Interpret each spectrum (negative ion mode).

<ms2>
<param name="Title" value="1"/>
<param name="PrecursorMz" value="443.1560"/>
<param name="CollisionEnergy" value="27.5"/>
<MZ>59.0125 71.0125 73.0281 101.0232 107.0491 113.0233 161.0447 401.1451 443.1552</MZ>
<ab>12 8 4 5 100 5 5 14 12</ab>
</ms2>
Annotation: Best ion formula, uncertain: C20H27O11-. The call may need more than this one scan.

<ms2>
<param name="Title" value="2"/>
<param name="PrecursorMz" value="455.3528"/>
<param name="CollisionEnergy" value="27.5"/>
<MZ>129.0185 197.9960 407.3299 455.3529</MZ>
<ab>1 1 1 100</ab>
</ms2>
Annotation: Likely formula C30H48O3 ([M-H]-, ion C30H47O3-).

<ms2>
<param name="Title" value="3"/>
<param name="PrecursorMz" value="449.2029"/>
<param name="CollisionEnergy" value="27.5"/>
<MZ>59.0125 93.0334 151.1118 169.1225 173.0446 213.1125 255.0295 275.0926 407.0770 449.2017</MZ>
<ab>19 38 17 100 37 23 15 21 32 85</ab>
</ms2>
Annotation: Best ion formula, uncertain: C20H33O11-. The call may need more than this one scan.

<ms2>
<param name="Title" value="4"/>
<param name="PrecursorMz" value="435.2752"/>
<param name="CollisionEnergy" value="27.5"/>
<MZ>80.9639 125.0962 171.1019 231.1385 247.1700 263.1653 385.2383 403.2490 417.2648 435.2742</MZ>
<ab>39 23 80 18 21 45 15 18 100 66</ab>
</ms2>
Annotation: Losses from the precursor: H2O to 417.2648, CH4O to 403.2490. Formula: undetermined. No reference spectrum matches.

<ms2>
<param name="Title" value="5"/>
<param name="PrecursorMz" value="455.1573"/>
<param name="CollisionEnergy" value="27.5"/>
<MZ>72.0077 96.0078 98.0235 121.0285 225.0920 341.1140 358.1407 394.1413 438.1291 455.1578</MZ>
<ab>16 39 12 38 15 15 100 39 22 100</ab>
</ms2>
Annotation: Likely formula C22H24N4O7 ([M-H]-, ion C22H23N4O7-).
Annotated peaks: 121.0285 C5H3N3O-• | 225.0920 C15H13O2- | 341.1140 C18H17N2O5- | 358.1407 C18H20N3O5- | 394.1413 C21H20N3O5- | 455.1578 C22H23N4O7- (precursor)
Possible structures for C22H24N4O7 [M-H]- (probability): NC(=O)CC1NC(=O)C(N)Cc2ccc(O)c(c2)Oc2ccc(cc2)CC(C(=O)O)NC1=O, p=0.43 | NC(=O)CC1NC(=O)C(N)Cc2ccc(O)c(c2)Oc2cccc(c2)CC(C(=O)O)NC1=O, p=0.12 | something else, p=0.45

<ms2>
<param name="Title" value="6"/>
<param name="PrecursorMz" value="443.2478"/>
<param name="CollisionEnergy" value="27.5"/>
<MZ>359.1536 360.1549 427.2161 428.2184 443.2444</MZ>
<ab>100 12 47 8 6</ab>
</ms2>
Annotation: Ranked ion formulas (unconfirmed): C23H39O6S- (63% of fragment height). The first would be C23H40O6S as [M-H]-. Assuming C23H39O6S-: assigned ions: 427.2161 C22H35O6S-, 359.1536 C17H27O6S-. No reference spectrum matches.

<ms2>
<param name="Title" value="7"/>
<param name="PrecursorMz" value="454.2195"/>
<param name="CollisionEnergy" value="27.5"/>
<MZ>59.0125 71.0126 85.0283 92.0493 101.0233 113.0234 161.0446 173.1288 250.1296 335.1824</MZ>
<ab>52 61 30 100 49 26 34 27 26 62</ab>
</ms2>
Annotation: Best ion formula, uncertain: C21H32N3O8-.
Annotated peaks: 113.0234 C3H3N3O2-• | 250.1296 C10H20NO6- | 335.1824 C14H27N2O7-

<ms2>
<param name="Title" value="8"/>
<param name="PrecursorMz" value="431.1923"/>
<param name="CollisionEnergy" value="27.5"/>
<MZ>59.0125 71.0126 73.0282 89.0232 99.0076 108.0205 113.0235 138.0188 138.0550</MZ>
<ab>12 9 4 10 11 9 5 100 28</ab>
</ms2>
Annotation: Ion formula C20H31O10-; adduct and structure open. Some main peaks are unassigned, so the spectrum may be mixed.

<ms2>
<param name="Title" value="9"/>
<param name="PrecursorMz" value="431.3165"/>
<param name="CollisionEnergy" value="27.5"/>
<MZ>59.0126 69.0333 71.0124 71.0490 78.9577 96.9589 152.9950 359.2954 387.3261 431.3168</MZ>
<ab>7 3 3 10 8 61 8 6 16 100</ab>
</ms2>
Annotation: Likely formula C27H44O4 ([M-H]-, ion C27H43O4-).

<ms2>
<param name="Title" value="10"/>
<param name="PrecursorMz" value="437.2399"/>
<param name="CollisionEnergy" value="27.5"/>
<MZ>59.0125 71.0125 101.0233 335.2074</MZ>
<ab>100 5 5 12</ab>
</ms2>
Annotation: Ranked ion formulas (unconfirmed): C21H33N4O6- (92% of fragment height). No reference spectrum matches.

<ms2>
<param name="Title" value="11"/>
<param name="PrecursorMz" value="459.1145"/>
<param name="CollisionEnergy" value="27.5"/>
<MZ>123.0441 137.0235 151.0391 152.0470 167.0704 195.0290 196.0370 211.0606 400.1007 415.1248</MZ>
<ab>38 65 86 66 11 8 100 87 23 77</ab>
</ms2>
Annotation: Losses from the precursor: CO2 to 415.1248. Fragments with one fitting formula: 152.0470 C6H6N3O2-. Formula: undetermined. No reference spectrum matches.

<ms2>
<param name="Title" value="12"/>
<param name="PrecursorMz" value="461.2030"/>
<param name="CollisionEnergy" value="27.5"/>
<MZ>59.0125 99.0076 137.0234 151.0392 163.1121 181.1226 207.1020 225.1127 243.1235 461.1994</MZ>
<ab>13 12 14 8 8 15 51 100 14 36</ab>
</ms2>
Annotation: Best ion formula, uncertain: C21H33O11-. The call may need more than this one scan.
Annotated peaks: 225.1127 C12H17O4- | 243.1235 C12H19O5- | 461.1994 C21H33O11- (precursor)

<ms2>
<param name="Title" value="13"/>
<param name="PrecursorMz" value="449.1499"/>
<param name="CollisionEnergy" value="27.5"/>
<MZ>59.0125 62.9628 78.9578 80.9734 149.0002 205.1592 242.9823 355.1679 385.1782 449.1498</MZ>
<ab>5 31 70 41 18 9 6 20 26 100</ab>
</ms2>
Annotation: Likely formula C19H32O8P2 ([M-H]-, ion C19H31O8P2-).

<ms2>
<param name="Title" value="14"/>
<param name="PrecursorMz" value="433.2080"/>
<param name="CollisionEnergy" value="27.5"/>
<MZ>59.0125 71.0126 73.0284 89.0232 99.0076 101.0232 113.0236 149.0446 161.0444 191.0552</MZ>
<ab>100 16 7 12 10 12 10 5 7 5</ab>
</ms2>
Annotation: Ion formula C20H33O10-; adduct and structure open.

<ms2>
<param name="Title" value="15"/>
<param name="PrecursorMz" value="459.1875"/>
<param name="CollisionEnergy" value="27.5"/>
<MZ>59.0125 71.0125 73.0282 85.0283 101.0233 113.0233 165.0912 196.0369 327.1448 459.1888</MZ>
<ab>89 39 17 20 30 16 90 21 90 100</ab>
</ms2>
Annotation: Losses from the precursor: C5H8O4 to 327.1448. Formula: undetermined. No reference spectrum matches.

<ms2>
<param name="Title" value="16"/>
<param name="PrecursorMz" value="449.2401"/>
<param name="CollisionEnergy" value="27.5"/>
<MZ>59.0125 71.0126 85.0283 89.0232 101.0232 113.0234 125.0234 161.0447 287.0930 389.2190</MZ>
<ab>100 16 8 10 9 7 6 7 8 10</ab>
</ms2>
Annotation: Ranked ion formulas (unconfirmed): C22H33N4O6- (89% of fragment height). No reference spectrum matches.

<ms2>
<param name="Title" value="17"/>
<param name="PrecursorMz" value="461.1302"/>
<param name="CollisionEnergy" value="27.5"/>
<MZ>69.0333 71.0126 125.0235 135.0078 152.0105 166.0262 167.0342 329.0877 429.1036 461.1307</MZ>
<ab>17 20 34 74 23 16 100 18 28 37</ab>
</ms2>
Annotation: Losses from the precursor: C5H8O4 to 329.0877. Fragments with one fitting formula: 166.0262 C6H4N3O3-. Formula: undetermined. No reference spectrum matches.

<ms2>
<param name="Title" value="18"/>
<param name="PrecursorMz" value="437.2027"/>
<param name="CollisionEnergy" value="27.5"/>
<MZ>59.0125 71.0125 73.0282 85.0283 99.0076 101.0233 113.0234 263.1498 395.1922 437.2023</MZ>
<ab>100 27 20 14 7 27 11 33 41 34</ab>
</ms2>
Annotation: Best ion formula, uncertain: C19H33O11-. The call may need more than this one scan.

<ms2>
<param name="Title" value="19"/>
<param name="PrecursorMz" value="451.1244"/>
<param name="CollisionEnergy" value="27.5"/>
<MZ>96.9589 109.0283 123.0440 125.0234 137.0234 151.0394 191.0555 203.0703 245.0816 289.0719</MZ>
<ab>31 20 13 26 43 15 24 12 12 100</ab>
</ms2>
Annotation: Best ion formula, uncertain: C21H23O11-. The call may need more than this one scan.
Annotated peaks: 151.0394 C8H7O3- | 191.0555 C7H11O6- | 245.0816 C14H13O4- | 289.0719 C15H13O6-
Possible structures for C21H24O11 [M-H]- (probability): 6'-O-Galloylsalidroside, O=C(OCC1OC(OCCc2ccc(O)cc2)C(O)C(O)C1O)c1cc(O)c(O)c(O)c1, p=0.05 | O=C(OCC1OC(Oc2ccc(CCO)cc2)C(O)C(O)C1O)c1cc(O)c(O)c(O)c1, p=0.05 | something else, p=0.90

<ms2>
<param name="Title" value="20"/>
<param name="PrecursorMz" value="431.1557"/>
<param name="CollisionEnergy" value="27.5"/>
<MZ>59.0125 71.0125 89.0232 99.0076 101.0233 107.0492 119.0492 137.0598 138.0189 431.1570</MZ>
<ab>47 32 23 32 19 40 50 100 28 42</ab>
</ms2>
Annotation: Ion formula C19H27O11-; adduct and structure open.

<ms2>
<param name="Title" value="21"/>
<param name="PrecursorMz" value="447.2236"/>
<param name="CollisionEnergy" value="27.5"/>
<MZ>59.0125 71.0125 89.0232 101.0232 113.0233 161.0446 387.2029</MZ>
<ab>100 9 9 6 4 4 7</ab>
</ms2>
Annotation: Best ion formula, uncertain: C21H35O10-. The call may need more than this one scan.

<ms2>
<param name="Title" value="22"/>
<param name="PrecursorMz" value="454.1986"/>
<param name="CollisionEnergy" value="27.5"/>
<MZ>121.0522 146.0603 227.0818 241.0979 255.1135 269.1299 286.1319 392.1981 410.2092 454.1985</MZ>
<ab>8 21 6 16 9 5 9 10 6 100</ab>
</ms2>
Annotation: Losses from the precursor: CO2 to 410.2092. Fragments with one fitting formula: 121.0522 C5H5N4-. Formula: undetermined. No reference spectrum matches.

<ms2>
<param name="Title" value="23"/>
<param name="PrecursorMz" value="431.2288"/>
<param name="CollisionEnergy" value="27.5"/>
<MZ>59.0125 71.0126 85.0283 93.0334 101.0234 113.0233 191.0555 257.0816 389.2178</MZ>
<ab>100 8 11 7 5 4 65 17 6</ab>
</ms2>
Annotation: Best ion formula, uncertain: C21H35O9-.

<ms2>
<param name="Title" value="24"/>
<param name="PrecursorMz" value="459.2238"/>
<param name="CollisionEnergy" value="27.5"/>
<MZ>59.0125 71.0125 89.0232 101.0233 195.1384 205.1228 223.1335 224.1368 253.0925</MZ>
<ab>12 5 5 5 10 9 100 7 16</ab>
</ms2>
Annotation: Likely formula C22H36O10 ([M-H]-, ion C22H35O10-).
Annotated peaks: 205.1228 C13H17O2- | 223.1335 C13H19O3- | 253.0925 C9H17O8-

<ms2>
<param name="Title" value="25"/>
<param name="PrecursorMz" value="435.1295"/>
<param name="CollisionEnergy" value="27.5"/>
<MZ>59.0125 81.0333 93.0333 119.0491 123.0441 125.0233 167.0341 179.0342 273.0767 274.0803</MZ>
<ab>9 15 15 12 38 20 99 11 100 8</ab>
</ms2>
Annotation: Best ion formula, uncertain: C21H23O10-. The call may need more than this one scan.

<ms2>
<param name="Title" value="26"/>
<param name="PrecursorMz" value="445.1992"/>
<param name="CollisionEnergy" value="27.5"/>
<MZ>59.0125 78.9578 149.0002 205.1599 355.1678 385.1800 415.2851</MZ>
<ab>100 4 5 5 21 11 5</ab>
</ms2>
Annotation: Losses from the precursor: C2H4O2 to 385.1800. Formula: undetermined. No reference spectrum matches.

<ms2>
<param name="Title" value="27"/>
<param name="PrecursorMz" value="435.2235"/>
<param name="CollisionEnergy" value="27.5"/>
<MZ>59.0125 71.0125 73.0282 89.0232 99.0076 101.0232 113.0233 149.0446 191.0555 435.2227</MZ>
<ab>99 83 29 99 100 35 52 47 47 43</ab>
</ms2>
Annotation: Best ion formula, uncertain: C20H35O10-. The call may need more than this one scan.

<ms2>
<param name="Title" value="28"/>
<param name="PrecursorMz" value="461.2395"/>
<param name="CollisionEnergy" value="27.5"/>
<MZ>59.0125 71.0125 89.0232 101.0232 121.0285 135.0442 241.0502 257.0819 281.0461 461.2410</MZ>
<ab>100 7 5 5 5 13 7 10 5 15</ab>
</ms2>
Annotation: Best ion formula, uncertain: C22H37O10-. The call may need more than this one scan.

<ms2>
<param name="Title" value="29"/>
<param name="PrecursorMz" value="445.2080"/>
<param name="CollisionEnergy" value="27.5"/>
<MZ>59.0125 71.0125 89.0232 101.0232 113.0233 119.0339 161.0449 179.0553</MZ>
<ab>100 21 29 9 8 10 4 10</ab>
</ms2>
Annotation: Best ion formula, uncertain: C21H33O10-. The call may need more than this one scan.

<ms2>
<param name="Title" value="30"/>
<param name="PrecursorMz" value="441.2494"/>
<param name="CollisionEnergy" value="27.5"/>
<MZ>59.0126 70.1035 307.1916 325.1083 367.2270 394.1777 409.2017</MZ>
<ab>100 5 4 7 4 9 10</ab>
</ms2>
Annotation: Best ion formula, uncertain: C23H37O8-.

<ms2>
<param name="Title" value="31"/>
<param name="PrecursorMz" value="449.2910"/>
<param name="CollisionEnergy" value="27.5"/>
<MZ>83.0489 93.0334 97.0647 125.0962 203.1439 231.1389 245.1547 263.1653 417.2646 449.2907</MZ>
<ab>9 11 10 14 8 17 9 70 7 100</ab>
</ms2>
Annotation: Best ion formula, uncertain: C26H41O6-.
Annotated peaks: 203.1439 C14H19O- | 231.1389 C15H19O2- | 245.1547 C16H21O2- | 263.1653 C16H23O3- | 417.2646 C25H37O5- | 449.2907 C26H41O6- (precursor)

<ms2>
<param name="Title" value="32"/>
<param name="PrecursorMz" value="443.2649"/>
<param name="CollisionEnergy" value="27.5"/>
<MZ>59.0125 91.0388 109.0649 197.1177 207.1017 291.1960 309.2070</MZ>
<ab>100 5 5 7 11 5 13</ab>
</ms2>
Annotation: Best ion formula, uncertain: C23H39O8-. The call may need more than this one scan.

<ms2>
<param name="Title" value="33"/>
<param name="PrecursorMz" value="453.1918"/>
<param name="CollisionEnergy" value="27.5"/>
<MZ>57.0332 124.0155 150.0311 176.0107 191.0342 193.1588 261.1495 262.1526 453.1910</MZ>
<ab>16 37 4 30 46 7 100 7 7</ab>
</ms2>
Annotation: Ion formula C26H29O7-; adduct and structure open.

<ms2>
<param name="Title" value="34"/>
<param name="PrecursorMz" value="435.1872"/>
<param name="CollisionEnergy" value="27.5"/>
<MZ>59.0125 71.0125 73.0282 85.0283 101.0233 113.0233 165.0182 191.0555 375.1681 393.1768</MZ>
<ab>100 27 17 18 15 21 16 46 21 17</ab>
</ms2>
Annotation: Losses from the precursor: C2H2O to 393.1768, C2H4O2 to 375.1681. Formula: undetermined. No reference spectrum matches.

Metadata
Species named by the depositors: Artocarpus heterophyllus
Acquired on: Q Exactive
Dataset: Reference metabolome of Artocarpus heterophyllus, several tissues, redundant spectra removed
